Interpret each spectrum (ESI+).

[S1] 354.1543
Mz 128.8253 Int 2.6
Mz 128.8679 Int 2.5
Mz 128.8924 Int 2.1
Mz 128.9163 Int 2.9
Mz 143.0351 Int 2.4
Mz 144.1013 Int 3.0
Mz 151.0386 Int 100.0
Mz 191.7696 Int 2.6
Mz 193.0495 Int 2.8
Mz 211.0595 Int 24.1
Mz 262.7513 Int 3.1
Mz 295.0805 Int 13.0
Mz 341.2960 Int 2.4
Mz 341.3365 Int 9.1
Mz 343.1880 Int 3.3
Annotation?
Tentative composition C17H24NO7+. This scan alone may not settle the call. (p = 0.80). RT 4.4 min.
Assigned peaks: 295.0805 C14H15O7+ (loss of C3H9N); 211.0595 C10H11O5+; 151.0386 C8H7O3+

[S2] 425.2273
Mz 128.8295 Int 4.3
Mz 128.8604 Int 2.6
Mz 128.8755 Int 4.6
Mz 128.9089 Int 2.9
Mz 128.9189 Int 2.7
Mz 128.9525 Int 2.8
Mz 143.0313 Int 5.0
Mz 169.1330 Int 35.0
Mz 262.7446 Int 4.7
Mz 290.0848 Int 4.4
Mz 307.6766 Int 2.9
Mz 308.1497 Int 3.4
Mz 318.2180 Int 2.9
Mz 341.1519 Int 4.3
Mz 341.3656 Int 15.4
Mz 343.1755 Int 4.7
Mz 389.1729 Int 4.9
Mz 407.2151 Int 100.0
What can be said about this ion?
Losses from the precursor: H2O to 407.2151. RT 4.5 min.

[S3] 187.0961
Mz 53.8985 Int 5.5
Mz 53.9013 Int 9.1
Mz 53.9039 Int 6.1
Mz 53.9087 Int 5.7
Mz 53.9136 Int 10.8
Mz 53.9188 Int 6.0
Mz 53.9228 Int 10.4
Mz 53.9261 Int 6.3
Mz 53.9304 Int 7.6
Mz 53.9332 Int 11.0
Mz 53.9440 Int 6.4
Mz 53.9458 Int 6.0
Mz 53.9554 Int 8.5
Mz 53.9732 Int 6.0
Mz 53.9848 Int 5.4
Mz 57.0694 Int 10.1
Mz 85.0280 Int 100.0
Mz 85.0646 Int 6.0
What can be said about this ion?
Tentative composition C9H15O4+. (p = 0.84). RT 4.5 min.
Assigned peaks: 85.0646 C5H9O+; 85.0280 C4H5O2+; 57.0694 C4H9+

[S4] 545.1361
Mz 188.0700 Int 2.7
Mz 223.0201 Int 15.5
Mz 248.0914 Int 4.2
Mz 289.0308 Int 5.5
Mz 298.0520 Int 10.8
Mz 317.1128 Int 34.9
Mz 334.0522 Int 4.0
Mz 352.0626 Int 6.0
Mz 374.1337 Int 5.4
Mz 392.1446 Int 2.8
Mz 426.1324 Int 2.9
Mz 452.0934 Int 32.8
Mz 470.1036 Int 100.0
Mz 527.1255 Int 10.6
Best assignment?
C21H29N4O9S2+; most likely C21H28N4O9S2 as [M+H]+. No structure assigned. (p = 0.88). RT 4.5 min.
Assigned peaks: 527.1255 C21H27N4O8S2+ (loss of H2O); 470.1036 C19H24N3O7S2+ (loss of C2H5NO2); 452.0934 C19H22N3O6S2+ (loss of C2H7NO3); 248.0914 C13H14NO4+
Structure candidates for C21H28N4O9S2 [M+H]+, most likely first: 0.17 NC(CSSCC(NC(=O)CCC(NC(=O)Cc1ccccc1)C(=O)O)C(=O)NCC(=O)O)C(=O)O (in silico); 0.83 not listed

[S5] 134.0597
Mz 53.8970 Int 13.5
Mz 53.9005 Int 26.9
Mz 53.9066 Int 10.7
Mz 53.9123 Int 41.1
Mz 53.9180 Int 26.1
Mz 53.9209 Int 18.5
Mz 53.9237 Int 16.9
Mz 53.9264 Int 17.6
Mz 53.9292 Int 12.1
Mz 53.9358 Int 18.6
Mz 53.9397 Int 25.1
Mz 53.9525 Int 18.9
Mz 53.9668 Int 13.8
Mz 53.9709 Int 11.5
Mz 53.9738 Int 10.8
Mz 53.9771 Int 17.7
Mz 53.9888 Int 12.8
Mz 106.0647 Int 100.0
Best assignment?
C8H8NO+; most likely C8H7NO as [M+H]+. No structure assigned. Some main peaks are unassigned, so the spectrum may be mixed. RT 4.6 min.

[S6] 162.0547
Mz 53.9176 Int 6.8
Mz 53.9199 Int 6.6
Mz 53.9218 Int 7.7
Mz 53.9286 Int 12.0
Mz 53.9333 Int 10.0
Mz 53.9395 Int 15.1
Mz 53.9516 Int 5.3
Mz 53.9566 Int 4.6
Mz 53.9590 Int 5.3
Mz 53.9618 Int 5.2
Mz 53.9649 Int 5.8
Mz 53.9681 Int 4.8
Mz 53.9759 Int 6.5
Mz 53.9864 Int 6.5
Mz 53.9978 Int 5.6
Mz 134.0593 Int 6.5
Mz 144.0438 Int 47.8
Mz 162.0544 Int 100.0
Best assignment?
C9H8NO2+; most likely C9H7NO2 as [M+H]+. No structure assigned. RT 4.6 min.

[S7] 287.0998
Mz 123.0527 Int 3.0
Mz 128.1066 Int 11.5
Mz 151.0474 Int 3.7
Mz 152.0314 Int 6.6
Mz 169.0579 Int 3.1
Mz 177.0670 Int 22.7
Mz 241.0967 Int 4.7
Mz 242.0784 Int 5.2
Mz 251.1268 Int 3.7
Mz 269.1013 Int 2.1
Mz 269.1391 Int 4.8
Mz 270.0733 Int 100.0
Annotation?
[M+Na]+ of C13H16N2O4; a weak lead is Phenylacetylglutamine, NC(=O)CCC(NC(=O)Cc1ccccc1)C(=O)O or something close to it. Likely class: Carboxylic acids and derivatives. (p = 0.65). RT 4.9 min.
Assigned peaks: 270.0733 C13H13NNaO4+ (loss of NH3); 242.0784 C12H13NNaO3+ (loss of CH3NO); 152.0314 C5H7NNaO3+; 128.1066 C7H14NO+
Structure candidates for C13H16N2O4 [M+Na]+, most likely first: 0.43 Phenylacetylglutamine, NC(=O)CCC(NC(=O)Cc1ccccc1)C(=O)O; 0.57 not listed

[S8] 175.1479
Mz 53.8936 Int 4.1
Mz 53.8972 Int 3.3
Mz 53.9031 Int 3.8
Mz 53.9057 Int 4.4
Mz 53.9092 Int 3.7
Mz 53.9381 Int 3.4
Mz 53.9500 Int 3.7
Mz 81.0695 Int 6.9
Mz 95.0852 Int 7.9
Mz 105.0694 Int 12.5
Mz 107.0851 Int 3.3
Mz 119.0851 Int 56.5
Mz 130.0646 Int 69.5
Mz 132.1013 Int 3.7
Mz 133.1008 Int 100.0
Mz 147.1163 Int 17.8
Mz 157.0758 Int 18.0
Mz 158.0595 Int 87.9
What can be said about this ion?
Ion formula C13H19+; adduct and structure open. This scan alone may not settle the call. (p = 0.98). RT 4.9 min.
Assigned peaks: 147.1163 C11H15+ (loss of C2H4); 133.1008 C10H13+ (loss of C3H6); 119.0851 C9H11+ (loss of C4H8); 105.0694 C8H9+ (loss of C5H10); 95.0852 C7H11+ (loss of C6H8); 81.0695 C6H9+ (loss of C7H10)
Structure candidates for C13H20O [M+H-H2O]+, most likely first: 0.11 2,5,5-trimethyl-1,3,6,7-tetrahydronaphthalen-2-ol, CC1(O)CC=C2C(=CCCC2(C)C)C1; 0.03 CC1=CC2=CC(O)CC(C)(C)C2CC1 (in silico); 0.86 not listed

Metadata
Species: Homo sapiens
Acquired on: LTQ Orbitrap
Time: 0 min
Method: positive ionization, DDA, LTQ Orbitrap
Material: urine
Treatment: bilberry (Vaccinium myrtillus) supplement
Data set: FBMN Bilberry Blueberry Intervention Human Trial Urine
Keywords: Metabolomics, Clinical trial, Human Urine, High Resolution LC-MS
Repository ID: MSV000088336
